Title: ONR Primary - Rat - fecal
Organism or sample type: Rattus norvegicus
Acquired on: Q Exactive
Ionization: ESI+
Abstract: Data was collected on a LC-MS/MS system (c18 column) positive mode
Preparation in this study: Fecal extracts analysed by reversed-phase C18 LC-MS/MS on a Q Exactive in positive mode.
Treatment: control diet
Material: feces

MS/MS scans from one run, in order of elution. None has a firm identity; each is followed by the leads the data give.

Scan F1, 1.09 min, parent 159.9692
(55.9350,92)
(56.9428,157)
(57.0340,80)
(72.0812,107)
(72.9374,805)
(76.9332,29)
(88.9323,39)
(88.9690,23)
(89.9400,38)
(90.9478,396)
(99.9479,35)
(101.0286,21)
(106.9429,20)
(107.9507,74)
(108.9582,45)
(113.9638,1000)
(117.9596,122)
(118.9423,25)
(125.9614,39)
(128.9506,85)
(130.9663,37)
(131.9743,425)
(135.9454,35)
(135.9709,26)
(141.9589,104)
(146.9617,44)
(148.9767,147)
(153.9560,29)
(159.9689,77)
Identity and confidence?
Likely inorganic or metal-containing ion.

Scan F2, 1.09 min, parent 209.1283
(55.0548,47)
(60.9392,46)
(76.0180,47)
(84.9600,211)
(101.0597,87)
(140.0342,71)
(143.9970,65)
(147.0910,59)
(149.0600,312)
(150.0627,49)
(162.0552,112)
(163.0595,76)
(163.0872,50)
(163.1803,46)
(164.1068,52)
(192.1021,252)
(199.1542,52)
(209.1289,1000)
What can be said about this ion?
Best ion formula, uncertain: C11H17N2O2+.
Annotated peaks: 55.0548: C4H7+ (C7H10N2O2 lost); 101.0597: C5H9O2+ (C6H8N2 lost); 147.0910: C9H11N2+ (C2H6O2 lost); 149.0600: C9H9O2+ (C2H8N2 lost); 163.0872: C9H11N2O+ (C2H6O lost); 164.1068: C10H14NO+ (CH3NO lost); 192.1021: C11H14NO2+ (NH3 lost); 209.1289: precursor

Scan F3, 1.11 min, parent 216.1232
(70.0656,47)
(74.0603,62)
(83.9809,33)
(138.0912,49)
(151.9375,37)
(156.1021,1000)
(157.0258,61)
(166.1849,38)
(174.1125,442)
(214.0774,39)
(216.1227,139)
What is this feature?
Ion C10H18NO4+, likely [M+H]+ of C10H17NO4; structure open.
Annotated peaks: 70.0656: C4H8N+ (C6H10O4 lost); 74.0603: C3H8NO+ (C7H10O3 lost); 138.0912: C8H12NO+ (C2H6O3 lost); 156.1021: C8H14NO2+ (C2H4O2 lost); 174.1125: C8H16NO3+ (C2H2O lost); 216.1227: precursor

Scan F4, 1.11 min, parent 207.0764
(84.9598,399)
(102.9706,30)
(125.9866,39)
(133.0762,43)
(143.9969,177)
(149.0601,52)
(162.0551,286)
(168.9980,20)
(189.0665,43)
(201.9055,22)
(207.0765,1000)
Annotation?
Probably not a sample metabolite as such: calcium adduct ion, CaC4H15N4O3+.

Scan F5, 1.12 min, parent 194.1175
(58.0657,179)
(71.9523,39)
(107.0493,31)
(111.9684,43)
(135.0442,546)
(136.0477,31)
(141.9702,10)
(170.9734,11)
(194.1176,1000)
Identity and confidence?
[M]+ of C11H16NO2; a weak lead is (4-carboxyphenyl)methyl-trimethylazanium, C[N+](C)(C)Cc1ccc(C(=O)O)cc1 or something close to it.
Annotated peaks: 58.0657: C3H8N+ (C8H8O2 lost); 107.0493: C7H7O+ (C4H9NO lost); 135.0442: C8H7O2+ (C3H9N lost); 194.1176: precursor
Chance of each structure for C11H16NO2 [M]+: (4-carboxyphenyl)methyl-trimethylazanium, C[N+](C)(C)Cc1ccc(C(=O)O)cc1 (48%); (3-carboxyphenyl)methyl-trimethylazanium, C[N+](C)(C)Cc1cccc(C(=O)O)c1 (6%); not listed (46%)

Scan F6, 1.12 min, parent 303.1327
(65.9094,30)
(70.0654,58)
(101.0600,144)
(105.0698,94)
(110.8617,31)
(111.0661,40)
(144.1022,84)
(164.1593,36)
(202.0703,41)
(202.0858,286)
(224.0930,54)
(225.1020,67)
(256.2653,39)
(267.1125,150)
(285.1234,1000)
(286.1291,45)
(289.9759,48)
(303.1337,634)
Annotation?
Losses from the precursor: H2O to 285.1234, 2 H2O to 267.1125. Ranked ion formulas (unconfirmed): C16H19N2O4+ (70% of fragment height). The first would be C16H18N2O4 as [M+H]+. Assuming C16H19N2O4+: fragment formulas: 285.1234 C16H17N2O3+, 267.1125 C16H15N2O2+, 225.1020 C14H13N2O+, 224.0930 C11H14NO4+, 202.0858 C12H12NO2+, 144.1022 C7H14NO2+, 105.0698 C8H9+, 101.0600 C5H9O2+, 70.0654 C4H8N+. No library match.

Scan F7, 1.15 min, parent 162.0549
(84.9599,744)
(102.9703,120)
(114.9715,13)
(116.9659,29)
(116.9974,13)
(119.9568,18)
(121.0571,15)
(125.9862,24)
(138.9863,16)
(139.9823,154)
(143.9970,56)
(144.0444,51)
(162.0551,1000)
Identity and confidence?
Best ion formula, uncertain: C9H8NO2+. May be an in-source fragment. Much of the strong signal is not assigned to this ion.

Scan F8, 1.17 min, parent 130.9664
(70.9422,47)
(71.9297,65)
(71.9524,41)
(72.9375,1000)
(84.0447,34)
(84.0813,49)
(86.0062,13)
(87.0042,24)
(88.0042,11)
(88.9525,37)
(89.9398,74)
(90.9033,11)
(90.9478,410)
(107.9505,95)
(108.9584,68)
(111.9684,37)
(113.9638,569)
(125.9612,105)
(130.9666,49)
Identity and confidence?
Likely inorganic or metal-containing ion.
